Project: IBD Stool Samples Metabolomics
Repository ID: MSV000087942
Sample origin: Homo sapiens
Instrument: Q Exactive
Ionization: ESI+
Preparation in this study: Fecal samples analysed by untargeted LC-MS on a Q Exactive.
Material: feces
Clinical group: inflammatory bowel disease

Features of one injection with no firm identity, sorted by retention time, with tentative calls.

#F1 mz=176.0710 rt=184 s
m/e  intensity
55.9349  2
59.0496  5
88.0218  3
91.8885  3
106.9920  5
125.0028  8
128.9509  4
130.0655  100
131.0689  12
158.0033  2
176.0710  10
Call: [M+H]+ of C10H9NO2, probably Indole-3-acetic acid, O=C(O)Cc1c[nH]c2ccccc12. Class: Indoles and derivatives. Confidence 0.80.
Assigned peaks: m/z 176.0710 precursor; m/z 130.0655 C9H8N+ indolylmethyl (quinolinium)
Ranked candidates for C10H9NO2 [M+H]+: 0.80 Indole-3-acetic acid, O=C(O)Cc1c[nH]c2ccccc12; 0.20 none of these

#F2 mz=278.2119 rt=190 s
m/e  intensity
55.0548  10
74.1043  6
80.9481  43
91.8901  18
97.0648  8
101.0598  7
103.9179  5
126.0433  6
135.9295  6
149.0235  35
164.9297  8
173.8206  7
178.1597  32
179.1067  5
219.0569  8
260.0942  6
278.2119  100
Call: Best ion formula, uncertain: C17H28NO2+.

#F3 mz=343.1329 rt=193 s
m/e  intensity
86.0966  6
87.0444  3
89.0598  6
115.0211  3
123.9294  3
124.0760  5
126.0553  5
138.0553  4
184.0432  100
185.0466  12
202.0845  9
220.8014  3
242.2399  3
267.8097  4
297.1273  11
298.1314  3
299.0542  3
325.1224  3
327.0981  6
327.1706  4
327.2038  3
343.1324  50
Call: Best ion formula, uncertain: C15H23N2O5S+. Confidence 0.66.
Assigned peaks: m/z 343.1324 precursor; m/z 297.1273 C14H21N2O3S+ loss of CH2O2; m/z 184.0432 C8H10NO2S+ loss of C7H13NO3; m/z 138.0553 C7H8NO2+; m/z 126.0553 C6H8NO2+; m/z 124.0760 C7H10NO+; m/z 89.0598 C4H9O2+; m/z 86.0966 C5H12N+

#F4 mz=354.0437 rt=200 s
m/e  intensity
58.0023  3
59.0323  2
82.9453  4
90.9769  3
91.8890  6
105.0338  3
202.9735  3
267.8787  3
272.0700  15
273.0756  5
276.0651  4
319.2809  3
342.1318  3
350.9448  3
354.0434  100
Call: Best ion formula, uncertain: C18H12NO5S+.

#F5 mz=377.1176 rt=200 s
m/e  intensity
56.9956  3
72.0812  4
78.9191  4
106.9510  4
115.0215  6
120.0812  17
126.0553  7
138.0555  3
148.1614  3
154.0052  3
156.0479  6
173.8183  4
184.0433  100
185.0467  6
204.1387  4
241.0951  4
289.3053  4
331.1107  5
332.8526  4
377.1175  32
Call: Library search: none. Candidate ion formulas, none certain: C18H21N2O5S+ 0.55. The first would be C18H20N2O5S as [M+H]+. Assuming C18H21N2O5S+: fragment formulas: 331.1107 C17H19N2O3S+, 204.1387 C13H18NO+, 184.0433 C8H10NO2S+, 156.0479 C7H10NOS+, 126.0553 C6H8NO2+, 120.0812 C8H10N+, 115.0215 C5H7OS+.

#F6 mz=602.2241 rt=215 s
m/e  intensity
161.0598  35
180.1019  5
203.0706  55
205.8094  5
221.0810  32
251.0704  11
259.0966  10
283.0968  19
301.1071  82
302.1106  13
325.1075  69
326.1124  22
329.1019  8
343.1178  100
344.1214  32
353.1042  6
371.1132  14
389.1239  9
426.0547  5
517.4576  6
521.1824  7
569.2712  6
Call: Likely formula C30H32O12 ([M+NH4]+, ion C30H36NO12+). Confidence 0.85.
Assigned peaks: m/z 521.1824 C29H29O9+ loss of CH7NO3; m/z 389.1239 C20H21O8+; m/z 371.1132 C20H19O7+; m/z 343.1178 C19H19O6+; m/z 329.1019 C18H17O6+; m/z 325.1075 C19H17O5+; m/z 301.1071 C17H17O5+; m/z 283.0968 C17H15O4+; m/z 259.0966 C15H15O4+; m/z 251.0704 C16H11O3+; m/z 221.0810 C12H13O4+; m/z 203.0706 C12H11O3+; m/z 180.1019 C10H14NO2+; m/z 161.0598 C10H9O2+

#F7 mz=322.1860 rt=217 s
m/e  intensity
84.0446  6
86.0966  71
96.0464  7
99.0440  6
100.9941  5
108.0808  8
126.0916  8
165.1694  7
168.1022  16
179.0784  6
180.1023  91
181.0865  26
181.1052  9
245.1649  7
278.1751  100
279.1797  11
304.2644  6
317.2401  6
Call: Composition C14H28NO7+; not identified further. A better scan would help confirm this.

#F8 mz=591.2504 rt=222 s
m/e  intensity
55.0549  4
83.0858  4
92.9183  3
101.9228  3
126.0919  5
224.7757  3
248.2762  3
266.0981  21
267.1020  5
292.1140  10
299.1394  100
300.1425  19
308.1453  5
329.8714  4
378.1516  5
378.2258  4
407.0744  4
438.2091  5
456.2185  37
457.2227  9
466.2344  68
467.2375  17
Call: Likely formula C33H35FN2O7 ([M+H]+, ion C33H36FN2O7+). A better scan would help confirm this. Confidence 0.91.
Assigned peaks: m/z 438.2091 C26H29FNO4+ loss of C7H7NO3; m/z 378.1516 C23H21FNO3+; m/z 308.1453 C20H19FNO+; m/z 299.1394 C17H19N2O3+; m/z 292.1140 C19H15FNO+; m/z 266.0981 C17H13FNO+; m/z 126.0919 C7H12NO+

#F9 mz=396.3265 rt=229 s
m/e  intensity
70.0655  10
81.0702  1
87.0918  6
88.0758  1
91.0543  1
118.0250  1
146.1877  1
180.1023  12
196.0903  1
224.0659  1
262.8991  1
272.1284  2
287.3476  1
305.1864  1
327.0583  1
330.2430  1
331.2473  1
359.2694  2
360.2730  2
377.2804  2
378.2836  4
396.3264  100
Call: Best ion formula, uncertain: C27H42NO+. This ion alone may not settle the call.

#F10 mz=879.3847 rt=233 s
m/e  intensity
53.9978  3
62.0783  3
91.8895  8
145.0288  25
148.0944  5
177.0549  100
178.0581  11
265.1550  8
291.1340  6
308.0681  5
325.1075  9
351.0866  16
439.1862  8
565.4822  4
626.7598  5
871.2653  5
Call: Likely formula C48H54N4O12 ([M+H]+, ion C48H55N4O12+). Confidence 0.86.
Assigned peaks: m/z 439.1862 C24H27N2O6+; m/z 351.0866 C20H15O6+; m/z 325.1075 C19H17O5+; m/z 308.0681 C16H10N3O4+; m/z 291.1340 C15H19N2O4+; m/z 265.1550 C14H21N2O3+; m/z 177.0549 C10H9O3+; m/z 145.0288 C9H5O2+

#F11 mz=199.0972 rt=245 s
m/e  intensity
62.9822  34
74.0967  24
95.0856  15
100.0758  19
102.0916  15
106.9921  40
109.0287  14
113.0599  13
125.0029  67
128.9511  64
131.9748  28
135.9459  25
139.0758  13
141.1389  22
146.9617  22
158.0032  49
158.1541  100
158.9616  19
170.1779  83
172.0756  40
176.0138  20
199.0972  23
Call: Best ion formula, uncertain: C10H15O4+. A better scan would help confirm this. Some main peaks are unassigned, so the spectrum may be mixed.

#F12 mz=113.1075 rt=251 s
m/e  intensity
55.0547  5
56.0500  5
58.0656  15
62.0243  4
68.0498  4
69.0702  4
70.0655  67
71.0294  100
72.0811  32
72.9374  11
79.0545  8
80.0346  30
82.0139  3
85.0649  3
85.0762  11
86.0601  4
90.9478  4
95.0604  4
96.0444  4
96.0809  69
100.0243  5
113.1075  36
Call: Composition C6H13N2+; not identified further. Confidence 1.00.
Assigned peaks: m/z 113.1075 precursor; m/z 96.0809 C6H10N+ loss of NH3; m/z 85.0762 C4H9N2+ loss of C2H4; m/z 72.0811 C4H10N+ loss of C2H3N; m/z 70.0655 C4H8N+ loss of C2H5N; m/z 68.0498 C4H6N+ loss of C2H7N; m/z 58.0656 C3H8N+ loss of C3H5N; m/z 56.0500 C3H6N+ loss of C3H7N; m/z 55.0547 C4H7+ loss of C2H6N2

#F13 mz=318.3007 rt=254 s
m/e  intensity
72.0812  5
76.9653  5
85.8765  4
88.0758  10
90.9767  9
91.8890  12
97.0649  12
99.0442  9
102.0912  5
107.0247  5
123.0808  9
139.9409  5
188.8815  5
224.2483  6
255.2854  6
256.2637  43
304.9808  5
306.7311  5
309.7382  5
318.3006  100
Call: Likely formula C18H39NO3 ([M+H]+, ion C18H40NO3+). Confidence 0.81.
Assigned peaks: m/z 318.3006 precursor; m/z 256.2637 C16H34NO+ loss of C2H6O2; m/z 123.0808 C8H11O+ loss of C10H29NO2; m/z 102.0912 C5H12NO+; m/z 99.0442 C5H7O2+; m/z 97.0649 C6H9O+; m/z 88.0758 C4H10NO+; m/z 72.0812 C4H10N+

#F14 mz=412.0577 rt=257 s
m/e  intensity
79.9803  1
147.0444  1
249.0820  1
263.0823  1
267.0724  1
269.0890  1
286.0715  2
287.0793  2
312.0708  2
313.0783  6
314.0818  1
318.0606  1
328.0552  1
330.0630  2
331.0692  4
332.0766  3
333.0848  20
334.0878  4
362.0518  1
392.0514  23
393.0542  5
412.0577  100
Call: [M+H]+ of C17H12F3N3O4S, probably Carboxylic acid celecoxib, NS(=O)(=O)c1ccc(-n2nc(C(F)(F)F)cc2-c2ccc(C(=O)O)cc2)cc1. Confidence 0.82.
Assigned peaks: m/z 412.0577 precursor; m/z 392.0514 C17H12F2N3O4S+ loss of HF; m/z 333.0848 C17H12F3N2O2+ from *c1ccc(-n2nc(C(F)(F)F)cc2-c2ccc(C(=O)O)cc2)cc1; m/z 332.0766 C17H11F3N2O2+•; m/z 331.0692 C17H10F3N2O2+ from *c1ccc(-n2nc(C(F)(F)F)cc2-c2ccc(C(=O)O)cc2)cc1; m/z 318.0606 C16H13FNO3S+ loss of CF2N2O; m/z 313.0783 C17H11F2N2O2+ loss of H2FNO2S; m/z 287.0793 C16H10F3N2+ loss of CH3NO4S; m/z 269.0890 C16H11F2N2+ loss of CH2FNO4S; m/z 267.0724 C16H9F2N2+ loss of CH4FNO4S; m/z 249.0820 C16H10FN2+ loss of CH3F2NO4S; m/z 147.0444 C9H7O2+
Ranked candidates for C17H12F3N3O4S [M+H]+: 0.82 Carboxylic acid celecoxib, NS(=O)(=O)c1ccc(-n2nc(C(F)(F)F)cc2-c2ccc(C(=O)O)cc2)cc1; 0.18 none of these

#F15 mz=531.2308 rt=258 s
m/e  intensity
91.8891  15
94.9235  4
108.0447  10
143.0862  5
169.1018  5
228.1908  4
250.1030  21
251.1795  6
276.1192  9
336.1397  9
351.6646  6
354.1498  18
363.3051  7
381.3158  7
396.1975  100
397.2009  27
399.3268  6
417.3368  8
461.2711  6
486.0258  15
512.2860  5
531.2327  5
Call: Best ion formula, uncertain: C31H32FN2O5+. Confidence 0.52.
Assigned peaks: m/z 531.2327 precursor; m/z 276.1192 C19H15FN+; m/z 251.1795 C19H23+; m/z 250.1030 C17H13FN+; m/z 108.0447 C6H6NO+
